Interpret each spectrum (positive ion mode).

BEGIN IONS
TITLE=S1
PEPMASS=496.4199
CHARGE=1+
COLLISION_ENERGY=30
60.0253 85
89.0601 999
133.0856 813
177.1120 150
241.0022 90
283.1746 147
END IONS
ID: Ion C26H58NO7+, likely [M+NH4]+ of C26H54O7; structure open. It comes off at 22 s.
Annotated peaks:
  m/z 283.1746 C12H27O7+
Structure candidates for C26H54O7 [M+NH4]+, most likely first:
  30% 3,6,9,12,15,18-Hexaoxadotriacontan-1-ol, CCCCCCCCCCCCCCOCCOCCOCCOCCOCCOCCO
  7% CCCCCCCCCCCCC(C)OCCOCCOCCOCCOCCOCCO (in silico)
  63% not listed

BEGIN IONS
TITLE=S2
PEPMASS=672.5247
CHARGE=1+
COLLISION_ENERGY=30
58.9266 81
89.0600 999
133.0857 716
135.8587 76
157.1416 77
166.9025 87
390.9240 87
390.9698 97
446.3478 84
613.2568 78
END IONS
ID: Best ion formula, uncertain: C34H74NO11+. It comes off at 24 s.
Annotated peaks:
  m/z 89.0600 C4H9O2+
  m/z 133.0857 C6H13O3+
Structure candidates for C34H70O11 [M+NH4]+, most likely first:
  22% CCCCCCCCCCCCCCOCCOCCOCCOCCOCCOCCOCCOCCOCCOCCO
  4% CCCCCCCOCCOCCOCCOCCOCCOCCOCCOCCOCCOCCOCCCCCCC
  4% CCCCCCCCOCCOCCOCCOCCOCCOCCOCCOCCOCCOCCOCCCCCC
  70% not listed

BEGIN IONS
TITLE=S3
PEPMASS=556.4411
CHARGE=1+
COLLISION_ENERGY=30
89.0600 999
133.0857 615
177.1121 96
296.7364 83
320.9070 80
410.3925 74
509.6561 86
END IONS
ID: Tentatively Octaethylene glycol monododecyl ether, CCCCCCCCCCCCOCCOCCOCCOCCOCCOCCOCCOCCO or a related isomer (C28H58O9, [M+NH4]+). Likely class: Organooxygen compounds. It comes off at 23 s.
Annotated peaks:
  m/z 89.0600 C4H9O2+
  m/z 133.0857 C6H13O3+
  m/z 177.1121 C8H17O4+
Structure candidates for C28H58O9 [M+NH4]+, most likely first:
  40% Octaethylene glycol monododecyl ether, CCCCCCCCCCCCOCCOCCOCCOCCOCCOCCOCCOCCO
  60% not listed

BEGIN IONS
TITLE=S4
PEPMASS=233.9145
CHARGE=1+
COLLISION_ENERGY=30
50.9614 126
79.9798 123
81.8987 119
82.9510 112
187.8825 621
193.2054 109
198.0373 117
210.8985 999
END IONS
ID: Reads as inorganic or metal-containing ion. It comes off at 26 s.

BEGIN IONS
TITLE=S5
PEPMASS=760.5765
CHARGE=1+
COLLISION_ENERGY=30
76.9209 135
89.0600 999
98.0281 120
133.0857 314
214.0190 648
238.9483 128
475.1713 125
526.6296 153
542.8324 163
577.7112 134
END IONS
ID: Best ion formula, uncertain: C38H82NO13+. It comes off at 26 s.
Annotated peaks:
  m/z 89.0600 C4H9O2+
  m/z 133.0857 C6H13O3+
  m/z 214.0190 C4H8NO9+

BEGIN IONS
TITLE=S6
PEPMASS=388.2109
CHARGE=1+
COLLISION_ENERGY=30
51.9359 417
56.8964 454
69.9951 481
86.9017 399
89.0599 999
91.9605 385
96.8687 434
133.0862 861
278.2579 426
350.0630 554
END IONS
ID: Best ion formula, uncertain: C22H30NO5+. Much of the strong signal is not assigned to this ion. It comes off at 27 s.

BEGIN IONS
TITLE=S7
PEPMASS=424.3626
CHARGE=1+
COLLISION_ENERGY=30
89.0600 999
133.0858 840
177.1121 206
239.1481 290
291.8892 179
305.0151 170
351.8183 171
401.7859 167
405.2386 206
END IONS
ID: [M+NH4]+ of C22H46O6; probably Laureth-5, CCCCCCCCCCCCOCCOCCOCCOCCOCCO or a near isomer. It comes off at 24 s.
Structure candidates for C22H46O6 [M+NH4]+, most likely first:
  33% Laureth-5, CCCCCCCCCCCCOCCOCCOCCOCCOCCO
  6% CCCCCCCCCCC(C)OCCOCCOCCOCCOCCO
  61% not listed

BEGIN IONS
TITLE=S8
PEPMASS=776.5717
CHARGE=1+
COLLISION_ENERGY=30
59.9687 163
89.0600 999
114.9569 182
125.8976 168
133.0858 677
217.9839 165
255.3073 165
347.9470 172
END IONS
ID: Fragments with one fitting formula: 133.0858 C6H13O3+, 89.0600 C4H9O2+. It comes off at 27 s.

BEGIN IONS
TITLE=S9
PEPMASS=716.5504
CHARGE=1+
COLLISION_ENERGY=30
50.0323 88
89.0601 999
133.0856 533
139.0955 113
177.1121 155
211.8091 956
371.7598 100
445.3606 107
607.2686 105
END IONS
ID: Best ion formula, uncertain: C36H78NO12+. It comes off at 25 s.
Annotated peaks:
  m/z 89.0601 C4H9O2+
  m/z 133.0856 C6H13O3+
  m/z 177.1121 C8H17O4+
Structure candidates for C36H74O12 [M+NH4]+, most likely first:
  9% CCCCCCCCCCCCCCOCCOCCOCCOCCOCCOCCOCCOCCOCCOCCOCCO
  3% CCCCCCCOCCOCCOCCOCCOCCOCCOCCOCCOCCOCCOCCOCCCCCCC
  88% not listed

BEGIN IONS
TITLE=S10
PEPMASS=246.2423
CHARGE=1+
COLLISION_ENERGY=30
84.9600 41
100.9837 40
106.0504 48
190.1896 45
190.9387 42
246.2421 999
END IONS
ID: Best ion formula, uncertain: C14H32NO2+. A better scan would help confirm this. It comes off at 24 s.

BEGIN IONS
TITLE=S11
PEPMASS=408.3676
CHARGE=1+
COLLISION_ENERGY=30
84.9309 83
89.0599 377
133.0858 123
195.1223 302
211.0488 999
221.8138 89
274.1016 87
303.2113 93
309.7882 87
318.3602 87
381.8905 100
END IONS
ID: Best ion formula, uncertain: C22H50NO5+. The call may need more than this one scan. It comes off at 24 s.

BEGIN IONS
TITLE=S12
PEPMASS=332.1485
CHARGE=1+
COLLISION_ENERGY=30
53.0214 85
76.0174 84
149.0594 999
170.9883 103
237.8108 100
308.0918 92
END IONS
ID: Best ion formula, uncertain: C18H22NO5+. The spectrum may be mixed. It comes off at 26 s.
Annotated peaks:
  m/z 149.0594 C9H9O2+ (C9H13NO3 lost)

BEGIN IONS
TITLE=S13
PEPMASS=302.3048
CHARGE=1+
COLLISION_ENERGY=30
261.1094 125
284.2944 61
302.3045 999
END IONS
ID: Best ion formula, uncertain: C18H40NO2+. A better scan would help confirm this. It comes off at 23 s.

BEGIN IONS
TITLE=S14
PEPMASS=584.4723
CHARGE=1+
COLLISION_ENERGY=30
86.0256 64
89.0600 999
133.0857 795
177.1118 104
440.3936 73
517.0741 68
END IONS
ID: Tentatively CCCCCCCCCCCCCCOCCOCCOCCOCCOCCOCCOCCOCCO or a related isomer (C30H62O9, [M+NH4]+). Likely class: Organooxygen compounds. It comes off at 23 s.
Annotated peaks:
  m/z 89.0600 C4H9O2+
  m/z 133.0857 C6H13O3+
  m/z 177.1118 C8H17O4+
Structure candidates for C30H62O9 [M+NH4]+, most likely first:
  36% CCCCCCCCCCCCCCOCCOCCOCCOCCOCCOCCOCCOCCO
  64% not listed

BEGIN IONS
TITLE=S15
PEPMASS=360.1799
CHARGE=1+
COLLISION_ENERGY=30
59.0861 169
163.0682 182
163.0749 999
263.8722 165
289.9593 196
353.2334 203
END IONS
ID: Best ion formula, uncertain: C20H26NO5+. It comes off at 25 s.
Annotated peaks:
  m/z 59.0861 C4H11+
  m/z 163.0749 C10H11O2+ (C10H15NO3 lost)

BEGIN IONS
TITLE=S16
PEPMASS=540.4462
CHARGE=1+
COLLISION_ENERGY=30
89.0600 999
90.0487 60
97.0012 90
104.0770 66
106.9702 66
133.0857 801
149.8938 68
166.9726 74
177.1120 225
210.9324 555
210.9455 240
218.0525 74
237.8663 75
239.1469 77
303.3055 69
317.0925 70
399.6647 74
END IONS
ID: Best ion formula, uncertain: C28H62NO8+. The call may need more than this one scan. It comes off at 22 s.
Structure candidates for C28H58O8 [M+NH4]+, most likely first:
  16% Poly THF n7, OCCCCOCCCCOCCCCOCCCCOCCCCOCCCCOCCCCO
  84% not listed

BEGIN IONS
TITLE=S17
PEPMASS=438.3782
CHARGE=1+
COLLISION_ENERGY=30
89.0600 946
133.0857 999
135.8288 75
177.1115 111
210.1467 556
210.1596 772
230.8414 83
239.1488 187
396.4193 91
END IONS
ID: Best ion formula, uncertain: C23H52NO6+. It comes off at 22 s.
Annotated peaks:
  m/z 239.1488 C10H23O6+ (C13H29N lost)
Structure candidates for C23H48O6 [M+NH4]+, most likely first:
  11% 2-[2-[2-[2-(2-tridecoxyethoxy)ethoxy]ethoxy]ethoxy]ethanol, CCCCCCCCCCCCCOCCOCCOCCOCCOCCO
  89% not listed

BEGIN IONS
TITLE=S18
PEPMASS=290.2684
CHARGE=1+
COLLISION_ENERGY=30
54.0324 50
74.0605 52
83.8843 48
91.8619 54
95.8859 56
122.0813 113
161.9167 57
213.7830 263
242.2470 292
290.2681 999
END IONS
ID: Best ion formula, uncertain: C16H36NO3+. The call may need more than this one scan. It comes off at 23 s.

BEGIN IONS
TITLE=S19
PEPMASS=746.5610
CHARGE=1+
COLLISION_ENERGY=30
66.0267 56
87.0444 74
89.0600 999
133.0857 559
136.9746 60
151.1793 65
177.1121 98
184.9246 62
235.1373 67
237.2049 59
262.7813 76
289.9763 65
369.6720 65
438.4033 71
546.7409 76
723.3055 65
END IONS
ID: Best ion formula, uncertain: C37H80NO13+. A better scan would help confirm this. It comes off at 24 s.
Annotated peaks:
  m/z 87.0444 C4H7O2+
  m/z 89.0600 C4H9O2+
  m/z 133.0857 C6H13O3+
  m/z 177.1121 C8H17O4+
Structure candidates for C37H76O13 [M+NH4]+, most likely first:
  18% CCCCCCCCCCCCCOCCOCCOCCOCCOCCOCCOCCOCCOCCOCCOCCOCCO
  82% not listed

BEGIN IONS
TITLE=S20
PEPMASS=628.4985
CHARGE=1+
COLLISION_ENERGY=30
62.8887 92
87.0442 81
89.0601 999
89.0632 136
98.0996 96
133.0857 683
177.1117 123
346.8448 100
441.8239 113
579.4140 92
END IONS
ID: Tentatively CCCCCCCCCCCCCCOCCOCCOCCOCCOCCOCCOCCOCCOCCO or a related isomer (C32H66O10, [M+NH4]+). Likely class: Organooxygen compounds. It comes off at 23 s.
Annotated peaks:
  m/z 87.0442 C4H7O2+
  m/z 89.0601 C4H9O2+
  m/z 133.0857 C6H13O3+
  m/z 177.1117 C8H17O4+
Structure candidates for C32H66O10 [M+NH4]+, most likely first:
  37% CCCCCCCCCCCCCCOCCOCCOCCOCCOCCOCCOCCOCCOCCO
  63% not listed

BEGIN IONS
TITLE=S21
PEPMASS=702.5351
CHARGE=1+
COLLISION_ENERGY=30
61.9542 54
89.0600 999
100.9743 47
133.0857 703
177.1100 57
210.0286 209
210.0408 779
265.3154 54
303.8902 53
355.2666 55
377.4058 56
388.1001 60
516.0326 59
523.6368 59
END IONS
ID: Best ion formula, uncertain: C35H76NO12+. It comes off at 23 s.
Annotated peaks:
  m/z 89.0600 C4H9O2+
  m/z 133.0857 C6H13O3+
  m/z 210.0408 C9H8NO5+

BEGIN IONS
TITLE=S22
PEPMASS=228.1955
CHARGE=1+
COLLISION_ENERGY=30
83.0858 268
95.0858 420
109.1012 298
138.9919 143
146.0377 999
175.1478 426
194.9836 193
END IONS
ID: The ion is C13H26NO2+. The spectrum may be mixed. It comes off at 25 s.
Annotated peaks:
  m/z 83.0858 C6H11+ (C7H15NO2 lost)
  m/z 95.0858 C7H11+ (C6H15NO2 lost)
  m/z 109.1012 C8H13+ (C5H13NO2 lost)
  m/z 175.1478 C13H19+ (2 H2O + NH3 lost)

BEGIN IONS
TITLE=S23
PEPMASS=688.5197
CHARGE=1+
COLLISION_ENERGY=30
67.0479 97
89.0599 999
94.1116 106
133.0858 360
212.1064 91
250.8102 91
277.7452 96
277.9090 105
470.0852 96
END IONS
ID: Best ion formula, uncertain: C34H74NO12+. It comes off at 24 s.
Annotated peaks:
  m/z 89.0599 C4H9O2+
  m/z 133.0858 C6H13O3+
  m/z 212.1064 C14H14NO+
Structure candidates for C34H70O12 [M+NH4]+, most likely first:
  22% CCCCCCCCCCCCOCCOCCOCCOCCOCCOCCOCCOCCOCCOCCOCCO
  5% CCCCCCOCCOCCOCCOCCOCCOCCOCCOCCOCCOCCOCCOCCCCCC
  5% CCCCCCCOCCOCCOCCOCCOCCOCCOCCOCCOCCOCCOCCOCCCCC
  4% CCCCCCCCCOCCOCCOCCOCCOCCOCCOCCOCCOCCOCCOCCOCCC
  3% CCCCCCCCOCCOCCOCCOCCOCCOCCOCCOCCOCCOCCOCCOCCCC
  61% not listed

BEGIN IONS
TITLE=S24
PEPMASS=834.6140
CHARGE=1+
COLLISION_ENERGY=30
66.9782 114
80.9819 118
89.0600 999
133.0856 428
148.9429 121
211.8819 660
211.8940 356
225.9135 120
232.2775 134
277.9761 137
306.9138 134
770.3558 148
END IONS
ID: Fragments with one fitting formula: 133.0856 C6H13O3+, 89.0600 C4H9O2+. It comes off at 27 s.

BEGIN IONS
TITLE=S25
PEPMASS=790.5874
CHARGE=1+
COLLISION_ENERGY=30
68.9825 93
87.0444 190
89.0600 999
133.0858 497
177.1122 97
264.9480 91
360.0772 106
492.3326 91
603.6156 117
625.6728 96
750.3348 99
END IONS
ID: Best ion formula, uncertain: C39H84NO14+. It comes off at 25 s.
Annotated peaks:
  m/z 87.0444 C4H7O2+
  m/z 89.0600 C4H9O2+
  m/z 133.0858 C6H13O3+
  m/z 177.1122 C8H17O4+
Structure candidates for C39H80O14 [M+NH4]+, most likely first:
  28% CCCCCCCCCCCCCOCCOCCOCCOCCOCCOCCOCCOCCOCCOCCOCCOCCOCCO
  72% not listed

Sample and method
MS platform: Thermo Q Exactive HF-X Orbitrap
This injection: method: reversed phase C30, polarity switching; run type: pooled QC; sec fraction: QC Pool; material: Blood (plasma); chromatography: Reversed phase; Thermo Accucore C30 (150 x 2.1 mm, 2.6 µm)
Project: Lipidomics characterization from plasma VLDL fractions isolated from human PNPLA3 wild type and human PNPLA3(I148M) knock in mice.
